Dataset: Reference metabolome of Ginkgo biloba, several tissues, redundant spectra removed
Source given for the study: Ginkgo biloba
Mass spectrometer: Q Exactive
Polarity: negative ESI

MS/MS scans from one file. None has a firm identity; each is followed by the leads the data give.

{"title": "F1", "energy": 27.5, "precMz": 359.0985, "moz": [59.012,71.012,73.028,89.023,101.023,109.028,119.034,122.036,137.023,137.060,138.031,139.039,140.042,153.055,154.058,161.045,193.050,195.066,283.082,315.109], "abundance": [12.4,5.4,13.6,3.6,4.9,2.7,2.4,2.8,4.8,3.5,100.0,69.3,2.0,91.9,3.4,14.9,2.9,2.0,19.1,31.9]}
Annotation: Likely formula C15H20O10 ([M-H]-, ion C15H19O10-).

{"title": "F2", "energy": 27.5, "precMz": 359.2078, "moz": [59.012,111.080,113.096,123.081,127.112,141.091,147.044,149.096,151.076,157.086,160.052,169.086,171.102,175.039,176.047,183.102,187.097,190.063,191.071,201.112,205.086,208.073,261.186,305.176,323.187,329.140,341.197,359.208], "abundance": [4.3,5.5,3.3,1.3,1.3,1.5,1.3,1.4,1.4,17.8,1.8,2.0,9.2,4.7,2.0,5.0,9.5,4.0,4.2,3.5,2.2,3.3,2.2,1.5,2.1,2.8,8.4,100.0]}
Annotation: Neutral losses: H2O to 341.197, 2 H2O to 323.187.

{"title": "F3", "energy": 27.5, "precMz": 359.2593, "moz": [106.041,119.049,121.028,133.065,315.269,316.273,359.259], "abundance": [8.5,10.9,6.3,3.8,100.0,7.2,69.0], "ann": ["","","","","C22H35O- (loss of CO2)","","C23H35O3- (precursor)"]}
Annotation: [M-H]- of C23H36O3; a weak lead is CCCCCCC=CCCCCCCCCc1cccc(O)c1C(=O)O or something close to it. Likely class: Benzene and substituted derivatives.
Candidates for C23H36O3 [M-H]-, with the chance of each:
  CCCCCCC=CCCCCCCCCc1cccc(O)c1C(=O)O, p=27%
  CCC(C)CCCC=CCCCCCCCc1cccc(O)c1C(=O)O, p=10%
  CCCCCCCC=CCCCCCCCc1cccc(O)c1C(=O)O (in silico), p=6%
  CCCCC=CCCCCCCCCCCc1cccc(O)c1C(=O)O (in silico), p=4%
  none of these, p=53%

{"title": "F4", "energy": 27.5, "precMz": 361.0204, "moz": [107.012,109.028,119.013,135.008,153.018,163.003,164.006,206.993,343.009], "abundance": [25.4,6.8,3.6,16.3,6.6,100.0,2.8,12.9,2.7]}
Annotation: Candidate ion formulas, none certain: C12H14ClN4O3S2- (97% of fragment height).

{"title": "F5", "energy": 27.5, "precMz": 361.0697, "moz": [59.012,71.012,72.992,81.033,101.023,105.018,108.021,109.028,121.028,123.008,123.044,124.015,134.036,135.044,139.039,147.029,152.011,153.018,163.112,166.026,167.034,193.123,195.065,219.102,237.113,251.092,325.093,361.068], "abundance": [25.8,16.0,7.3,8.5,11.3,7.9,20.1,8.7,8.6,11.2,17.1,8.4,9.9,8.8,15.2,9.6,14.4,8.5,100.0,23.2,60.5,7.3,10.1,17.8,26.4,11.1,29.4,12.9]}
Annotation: Best ion formula, uncertain: C15H18ClO8-.

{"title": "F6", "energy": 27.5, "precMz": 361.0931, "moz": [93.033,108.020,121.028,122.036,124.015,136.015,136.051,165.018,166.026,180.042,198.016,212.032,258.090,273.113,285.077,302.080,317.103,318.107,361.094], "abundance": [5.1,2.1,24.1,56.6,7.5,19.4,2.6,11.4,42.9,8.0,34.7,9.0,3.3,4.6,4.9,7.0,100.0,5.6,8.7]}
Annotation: Best ion formula, uncertain: C18H17O8-.

{"title": "F7", "energy": 27.5, "precMz": 361.1043, "moz": [59.012,80.049,104.049,121.052,122.060,124.076,132.045,134.037,135.044,148.039,155.106,179.035,182.060,192.030,212.108,213.102,225.066,226.075,231.114,239.082,240.090,255.114,256.118,273.124,299.104,343.094,344.097,361.101], "abundance": [16.3,4.8,15.1,5.3,11.0,6.6,3.7,3.9,3.4,85.7,4.1,5.7,6.5,66.1,52.8,9.7,8.2,12.9,5.8,4.5,9.2,100.0,4.3,7.1,18.8,86.8,4.5,27.1], "ann": ["","","","","","","","","","","","C9H7O4-","C12H8NO-","C9H6NO4-","C14H14NO-","","C13H9N2O2-","C13H10N2O2-•","C13H15N2O2-","C14H11N2O2-","","C15H15N2O2-","","C15H17N2O3- (loss of C2O4)","C16H15N2O4- (loss of CH2O3)","C17H15N2O6- (loss of H2O)","","C17H17N2O7- (precursor)"]}
Annotation: Likely formula C17H18N2O7 ([M-H]-, ion C17H17N2O7-).

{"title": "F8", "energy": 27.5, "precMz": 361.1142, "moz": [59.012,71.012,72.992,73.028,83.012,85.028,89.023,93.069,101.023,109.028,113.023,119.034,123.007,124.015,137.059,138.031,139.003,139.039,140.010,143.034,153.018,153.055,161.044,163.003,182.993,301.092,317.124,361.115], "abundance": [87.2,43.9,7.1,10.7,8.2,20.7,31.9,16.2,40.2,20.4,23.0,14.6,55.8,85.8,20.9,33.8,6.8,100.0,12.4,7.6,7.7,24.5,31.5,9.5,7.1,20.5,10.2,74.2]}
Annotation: Best ion formula, uncertain: C15H21O10-. This spectrum alone may not be enough to confirm it.

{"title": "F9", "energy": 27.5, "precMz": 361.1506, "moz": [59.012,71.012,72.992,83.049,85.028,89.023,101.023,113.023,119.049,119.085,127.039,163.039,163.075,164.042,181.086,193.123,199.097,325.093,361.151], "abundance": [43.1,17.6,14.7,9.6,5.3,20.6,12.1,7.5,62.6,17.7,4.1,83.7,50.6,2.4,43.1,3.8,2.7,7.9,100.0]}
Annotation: Likely formula C16H26O9 ([M-H]-, ion C16H25O9-).

{"title": "F10", "energy": 27.5, "precMz": 361.1661, "moz": [59.012,73.028,83.049,108.020,113.023,123.008,125.023,139.039,151.003,152.011,163.112,165.091,166.026,167.034,191.107,191.144,195.066,197.097,245.156,255.175,281.153,297.113,299.166,317.176,319.155,325.145,343.155,361.166], "abundance": [10.2,3.3,3.5,46.3,7.5,4.1,9.2,7.5,5.5,4.5,6.4,21.3,3.3,5.0,8.1,5.3,7.2,3.7,4.1,45.4,4.6,15.8,36.1,11.4,3.6,8.9,38.6,100.0], "ann": ["","","","","","","","","","","C11H15O-","","","C8H7O4-","C12H15O2-","C13H19O-","C10H11O4-","C14H13O-","C16H21O2-","C18H23O-","","C18H17O4- (loss of C2H8O2)","C19H23O3- (loss of CH2O3)","C19H25O4- (loss of CO2)","C18H23O5- (loss of C2H2O)","C20H21O4- (loss of 2 H2O)","C20H23O5- (loss of H2O)","C20H25O6- (precursor)"]}
Annotation: The ion is C20H25O6-.

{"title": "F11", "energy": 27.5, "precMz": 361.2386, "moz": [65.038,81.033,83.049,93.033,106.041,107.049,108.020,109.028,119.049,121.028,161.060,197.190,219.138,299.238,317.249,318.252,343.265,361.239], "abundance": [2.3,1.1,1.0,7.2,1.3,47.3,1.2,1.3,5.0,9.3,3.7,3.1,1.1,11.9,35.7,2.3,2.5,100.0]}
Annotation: The ion is C22H33O4-.

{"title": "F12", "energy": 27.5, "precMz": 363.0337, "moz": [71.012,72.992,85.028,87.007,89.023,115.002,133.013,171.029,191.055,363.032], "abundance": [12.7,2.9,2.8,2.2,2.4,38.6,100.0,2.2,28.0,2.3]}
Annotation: Candidate ion formulas, none certain: C10H12N4O9P- (91% of fragment height).

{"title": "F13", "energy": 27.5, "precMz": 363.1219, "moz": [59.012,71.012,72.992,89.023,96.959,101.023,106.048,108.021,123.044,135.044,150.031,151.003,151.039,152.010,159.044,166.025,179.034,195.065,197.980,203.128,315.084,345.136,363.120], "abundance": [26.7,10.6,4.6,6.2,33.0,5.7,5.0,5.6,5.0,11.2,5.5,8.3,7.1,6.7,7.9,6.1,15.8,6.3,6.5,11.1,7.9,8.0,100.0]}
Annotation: Small ions: 150.031 C6H4N3O2-, 108.021 C4H2N3O-.

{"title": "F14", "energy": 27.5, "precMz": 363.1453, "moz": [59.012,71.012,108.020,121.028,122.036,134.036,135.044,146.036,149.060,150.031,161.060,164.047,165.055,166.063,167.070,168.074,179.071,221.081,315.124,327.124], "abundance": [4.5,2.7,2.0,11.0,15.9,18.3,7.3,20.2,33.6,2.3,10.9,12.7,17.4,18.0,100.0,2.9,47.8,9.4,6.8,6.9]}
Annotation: Candidate ion formulas, none certain: C12H23N6O5S- (100% of fragment height). Small ions: 122.036 C5H4N3O-.

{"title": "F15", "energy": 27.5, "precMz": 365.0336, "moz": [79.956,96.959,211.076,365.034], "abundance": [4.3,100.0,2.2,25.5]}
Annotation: Likely formula C16H14O8S ([M-H]-, ion C16H13O8S-).
